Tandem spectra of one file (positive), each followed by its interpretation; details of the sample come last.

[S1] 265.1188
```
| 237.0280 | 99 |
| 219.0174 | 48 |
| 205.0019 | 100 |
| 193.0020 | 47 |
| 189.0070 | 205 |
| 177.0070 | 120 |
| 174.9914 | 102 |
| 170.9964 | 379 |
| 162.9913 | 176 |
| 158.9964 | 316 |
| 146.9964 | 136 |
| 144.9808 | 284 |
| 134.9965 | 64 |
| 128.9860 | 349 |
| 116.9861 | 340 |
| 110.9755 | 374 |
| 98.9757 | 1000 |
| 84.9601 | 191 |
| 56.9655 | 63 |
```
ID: Probably not a sample metabolite as such: calcium adduct ion, CaC7H21N4O4+. (p = 0.87). Elutes at 15 s.

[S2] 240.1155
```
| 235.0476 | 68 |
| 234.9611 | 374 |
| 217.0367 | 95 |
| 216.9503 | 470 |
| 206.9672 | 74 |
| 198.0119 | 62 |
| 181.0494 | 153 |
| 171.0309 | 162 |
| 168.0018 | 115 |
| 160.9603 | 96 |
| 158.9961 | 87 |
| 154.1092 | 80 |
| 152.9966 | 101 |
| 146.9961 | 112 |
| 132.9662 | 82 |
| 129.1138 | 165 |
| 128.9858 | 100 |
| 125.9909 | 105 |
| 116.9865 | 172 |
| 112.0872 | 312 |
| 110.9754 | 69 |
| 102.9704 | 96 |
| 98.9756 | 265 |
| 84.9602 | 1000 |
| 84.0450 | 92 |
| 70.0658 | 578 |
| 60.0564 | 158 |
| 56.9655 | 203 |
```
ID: Probably not a sample metabolite as such: calcium adduct ion, CaC10H20N2O2+. (p = 0.56). Elutes at 16 s.

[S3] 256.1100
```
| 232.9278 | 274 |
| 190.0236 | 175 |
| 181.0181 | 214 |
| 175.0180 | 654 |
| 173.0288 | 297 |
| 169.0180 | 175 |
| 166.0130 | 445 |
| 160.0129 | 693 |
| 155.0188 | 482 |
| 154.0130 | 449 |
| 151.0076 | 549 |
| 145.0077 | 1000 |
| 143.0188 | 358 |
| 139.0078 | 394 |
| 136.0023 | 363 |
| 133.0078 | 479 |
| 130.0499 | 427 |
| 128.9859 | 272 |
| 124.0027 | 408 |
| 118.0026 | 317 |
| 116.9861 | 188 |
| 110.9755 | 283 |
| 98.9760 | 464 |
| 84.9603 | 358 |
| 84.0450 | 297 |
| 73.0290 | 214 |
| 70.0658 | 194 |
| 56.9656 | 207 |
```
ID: Reads as inorganic or metal-containing ion. This scan alone may not settle the call. (p = 0.78). Elutes at 18 s.

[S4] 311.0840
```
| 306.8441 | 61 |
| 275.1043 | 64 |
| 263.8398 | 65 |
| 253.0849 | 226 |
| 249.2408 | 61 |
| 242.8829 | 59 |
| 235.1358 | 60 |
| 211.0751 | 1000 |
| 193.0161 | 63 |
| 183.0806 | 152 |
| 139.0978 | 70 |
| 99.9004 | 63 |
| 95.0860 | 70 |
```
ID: Probably not a sample metabolite as such: calcium adduct ion, CaC16H17NO3+. This scan alone may not settle the call. (p = 0.72). Elutes at 141 s.

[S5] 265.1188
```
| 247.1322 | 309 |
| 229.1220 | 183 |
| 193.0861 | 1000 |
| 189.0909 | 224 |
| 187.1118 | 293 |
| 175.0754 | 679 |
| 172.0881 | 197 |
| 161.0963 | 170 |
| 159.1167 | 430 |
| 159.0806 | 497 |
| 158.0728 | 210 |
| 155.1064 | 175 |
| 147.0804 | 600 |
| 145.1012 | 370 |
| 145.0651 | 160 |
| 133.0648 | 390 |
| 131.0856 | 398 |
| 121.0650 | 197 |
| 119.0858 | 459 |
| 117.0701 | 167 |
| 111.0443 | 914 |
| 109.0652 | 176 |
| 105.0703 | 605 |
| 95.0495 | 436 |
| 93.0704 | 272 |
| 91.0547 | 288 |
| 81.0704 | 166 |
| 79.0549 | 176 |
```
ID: Composition C13H17N2O4+; not identified further. This scan alone may not settle the call. (p = 0.91). Elutes at 164 s.
Peak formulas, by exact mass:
- 193.0861 = C11H13O3+
- 189.0909 = C12H13O2+
- 175.0754 = C11H11O2+
- 172.0881 = C12H12O+•
- 161.0963 = C11H13O+
- 159.1167 = C12H15+
- 159.0806 = C11H11O+
- 158.0728 = C11H10O+•
- 155.1064 = C9H15O2+
- 147.0804 = C10H11O+
- 145.1012 = C11H13+
- 145.0651 = C10H9O+
- 133.0648 = C9H9O+
- 131.0856 = C10H11+
- 121.0650 = C8H9O+
- 119.0858 = C9H11+
- 117.0701 = C9H9+
- 111.0443 = C6H7O2+
- 109.0652 = C7H9O+
- 105.0703 = C8H9+
- 95.0495 = C6H7O+
- 93.0704 = C7H9+
- 91.0547 = C7H7+
- 81.0704 = C6H9+
- 79.0549 = C6H7+

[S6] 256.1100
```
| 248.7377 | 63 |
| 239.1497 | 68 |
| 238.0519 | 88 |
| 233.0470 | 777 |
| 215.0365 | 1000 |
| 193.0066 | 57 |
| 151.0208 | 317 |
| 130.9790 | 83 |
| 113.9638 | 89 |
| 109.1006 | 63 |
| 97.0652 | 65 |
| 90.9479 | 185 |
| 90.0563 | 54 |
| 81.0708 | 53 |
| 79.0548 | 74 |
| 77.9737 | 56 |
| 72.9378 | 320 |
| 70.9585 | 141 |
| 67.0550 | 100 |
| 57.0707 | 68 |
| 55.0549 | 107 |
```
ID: Probably not a sample metabolite as such: iron adduct ion, FeC10H25O2Na+. (p = 0.64). Elutes at 175 s.

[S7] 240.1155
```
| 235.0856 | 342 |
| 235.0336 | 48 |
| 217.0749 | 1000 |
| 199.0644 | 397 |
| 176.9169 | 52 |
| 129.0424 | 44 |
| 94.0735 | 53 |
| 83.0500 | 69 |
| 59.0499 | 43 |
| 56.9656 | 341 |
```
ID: Reads as metal adduct ion. (p = 0.68). Elutes at 175 s.

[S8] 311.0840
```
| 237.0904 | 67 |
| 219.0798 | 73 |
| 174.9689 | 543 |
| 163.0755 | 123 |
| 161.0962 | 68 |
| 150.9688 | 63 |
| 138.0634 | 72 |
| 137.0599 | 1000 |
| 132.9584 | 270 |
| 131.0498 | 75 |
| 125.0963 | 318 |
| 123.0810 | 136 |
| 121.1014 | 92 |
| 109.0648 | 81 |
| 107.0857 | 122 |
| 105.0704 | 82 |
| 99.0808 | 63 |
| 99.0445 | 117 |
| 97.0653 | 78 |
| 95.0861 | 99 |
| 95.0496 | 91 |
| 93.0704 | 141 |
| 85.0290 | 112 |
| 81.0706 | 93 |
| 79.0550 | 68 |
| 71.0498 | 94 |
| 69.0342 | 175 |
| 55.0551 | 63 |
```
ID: Fragments with one fitting formula: 109.0648 C7H9O+, 107.0857 C8H11+, 105.0704 C8H9+, 99.0808 C6H11O+, 99.0445 C5H7O2+, 97.0653 C6H9O+, 95.0861 C7H11+, 95.0496 C6H7O+, 93.0704 C7H9+. Elutes at 200 s.

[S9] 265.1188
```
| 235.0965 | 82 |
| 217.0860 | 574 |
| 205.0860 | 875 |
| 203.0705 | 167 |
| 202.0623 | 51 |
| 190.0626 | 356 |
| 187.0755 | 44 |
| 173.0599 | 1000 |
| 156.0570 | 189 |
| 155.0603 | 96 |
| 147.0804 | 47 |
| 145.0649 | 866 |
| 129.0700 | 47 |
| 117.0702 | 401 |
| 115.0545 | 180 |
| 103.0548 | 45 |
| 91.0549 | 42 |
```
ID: Ion C13H17N2O4+, likely [M+H]+ of C13H16N2O4; structure open. (p = 0.76). Elutes at 205 s.
Peak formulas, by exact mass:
- 205.0860 = C12H13O3+
- 203.0705 = C12H11O3+
- 190.0626 = C11H10O3+•
- 187.0755 = C12H11O2+
- 173.0599 = C11H9O2+
- 156.0570 = C11H8O+•
- 155.0603 = C10H7N2+
- 147.0804 = C10H11O+
- 145.0649 = C10H9O+
- 129.0700 = C10H9+
- 117.0702 = C9H9+
- 115.0545 = C9H7+
- 103.0548 = C8H7+
- 91.0549 = C7H7+

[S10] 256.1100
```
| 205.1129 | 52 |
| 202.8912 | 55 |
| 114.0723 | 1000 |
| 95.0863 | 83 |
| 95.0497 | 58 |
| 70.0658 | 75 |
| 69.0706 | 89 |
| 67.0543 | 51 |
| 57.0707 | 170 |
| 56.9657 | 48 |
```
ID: Fragments with one fitting formula: 95.0497 C6H7O+, 67.0543 C5H7+. Elutes at 210 s.

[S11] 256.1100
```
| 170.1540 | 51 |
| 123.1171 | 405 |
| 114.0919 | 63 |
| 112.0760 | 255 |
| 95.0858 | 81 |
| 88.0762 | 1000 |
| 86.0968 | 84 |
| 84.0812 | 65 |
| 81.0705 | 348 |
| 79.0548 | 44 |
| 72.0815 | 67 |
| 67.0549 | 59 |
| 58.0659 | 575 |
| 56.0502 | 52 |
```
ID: Tentative composition C13H19ClNO2+. The call may need more than this one scan. (p = 0.55). Elutes at 243 s.
Ranked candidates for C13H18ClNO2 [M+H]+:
- Radafaxine, CC1NC(C)(C)COC1(O)c1cccc(Cl)c1, p=14%
- hydroxybupropion, CC(NC(C)(C)CO)C(=O)c1cccc(Cl)c1, p=3%
- none of these, p=83%
Peak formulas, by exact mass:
- 123.1171 = C9H15+
- 114.0919 = C6H12NO+
- 112.0760 = C6H10NO+
- 95.0858 = C7H11+
- 88.0762 = C4H10NO+
- 86.0968 = C5H12N+
- 84.0812 = C5H10N+
- 81.0705 = C6H9+
- 79.0548 = C6H7+
- 72.0815 = C4H10N+
- 67.0549 = C5H7+
- 58.0659 = C3H8N+
- 56.0502 = C3H6N+

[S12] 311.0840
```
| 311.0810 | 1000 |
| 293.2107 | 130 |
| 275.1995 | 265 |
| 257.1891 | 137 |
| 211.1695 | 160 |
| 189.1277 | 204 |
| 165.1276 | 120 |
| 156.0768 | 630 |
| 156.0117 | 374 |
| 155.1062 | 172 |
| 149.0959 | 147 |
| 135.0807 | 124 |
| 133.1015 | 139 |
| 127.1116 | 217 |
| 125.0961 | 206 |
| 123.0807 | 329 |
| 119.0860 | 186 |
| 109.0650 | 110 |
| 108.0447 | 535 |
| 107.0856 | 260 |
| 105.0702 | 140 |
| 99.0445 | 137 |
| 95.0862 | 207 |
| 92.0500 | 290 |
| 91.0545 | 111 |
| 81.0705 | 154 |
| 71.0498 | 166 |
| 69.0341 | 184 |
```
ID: Fragments with one fitting formula: 119.0860 C9H11+, 109.0650 C7H9O+, 108.0447 C6H6NO+, 107.0856 C8H11+, 105.0702 C8H9+, 99.0445 C5H7O2+, 92.0500 C6H6N+, 91.0545 C7H7+. Possible markers: 91.0545 (benzyl or tropylium). Elutes at 245 s.

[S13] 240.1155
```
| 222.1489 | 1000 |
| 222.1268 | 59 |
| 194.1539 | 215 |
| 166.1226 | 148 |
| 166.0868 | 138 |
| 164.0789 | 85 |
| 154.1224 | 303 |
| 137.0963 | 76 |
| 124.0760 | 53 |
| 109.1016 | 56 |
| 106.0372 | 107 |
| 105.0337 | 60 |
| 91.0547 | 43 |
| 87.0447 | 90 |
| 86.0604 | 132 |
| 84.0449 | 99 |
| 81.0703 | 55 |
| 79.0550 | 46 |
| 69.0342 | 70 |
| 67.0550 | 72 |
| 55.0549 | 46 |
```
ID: Fragments with one fitting formula: 166.1226 C10H16NO+, 154.1224 C9H16NO+, 137.0963 C9H13O+, 124.0760 C7H10NO+, 109.1016 C8H13+, 86.0604 C4H8NO+, 84.0449 C4H6NO+, 81.0703 C6H9+. Elutes at 281 s.

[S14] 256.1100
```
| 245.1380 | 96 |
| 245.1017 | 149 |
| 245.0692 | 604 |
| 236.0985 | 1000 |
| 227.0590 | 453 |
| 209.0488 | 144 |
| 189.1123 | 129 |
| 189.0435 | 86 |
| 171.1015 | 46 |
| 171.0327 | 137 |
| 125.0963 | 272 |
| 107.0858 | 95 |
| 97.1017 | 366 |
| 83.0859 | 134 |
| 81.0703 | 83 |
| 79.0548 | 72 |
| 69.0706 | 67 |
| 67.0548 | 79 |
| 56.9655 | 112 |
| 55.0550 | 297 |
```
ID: Fragments with one fitting formula: 125.0963 C8H13O+, 107.0858 C8H11+, 97.1017 C7H13+, 83.0859 C6H11+, 81.0703 C6H9+. Elutes at 284 s.

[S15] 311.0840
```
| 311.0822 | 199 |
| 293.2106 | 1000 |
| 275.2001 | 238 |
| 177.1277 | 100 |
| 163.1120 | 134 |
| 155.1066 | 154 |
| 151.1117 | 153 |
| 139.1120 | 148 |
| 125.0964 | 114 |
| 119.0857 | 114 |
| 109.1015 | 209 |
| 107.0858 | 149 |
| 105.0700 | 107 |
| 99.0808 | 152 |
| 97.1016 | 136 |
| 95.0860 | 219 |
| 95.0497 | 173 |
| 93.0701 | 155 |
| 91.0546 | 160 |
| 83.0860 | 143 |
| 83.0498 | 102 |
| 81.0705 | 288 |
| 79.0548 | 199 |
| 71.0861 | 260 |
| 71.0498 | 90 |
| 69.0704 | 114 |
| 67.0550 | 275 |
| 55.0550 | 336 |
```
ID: Fragments with one fitting formula: 119.0857 C9H11+, 109.1015 C8H13+, 107.0858 C8H11+, 105.0700 C8H9+, 99.0808 C6H11O+, 97.1016 C7H13+, 95.0860 C7H11+, 93.0701 C7H9+, 91.0546 C7H7+, 83.0860 C6H11+. Possible markers: 91.0546 (benzyl or tropylium). Elutes at 291 s.

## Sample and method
Source given for the study: chemicals
Acquired on: Q Exactive Plus
Preparation in this study: Surface swabs extracted and analysed by LC-MS on a Q Exactive Plus, positive mode.
Door handle site: C
Material: surface swab
Setting: door handle
Method: positive mode, Q Exactive Plus
Dataset: 06242021-swab-project- -run-by
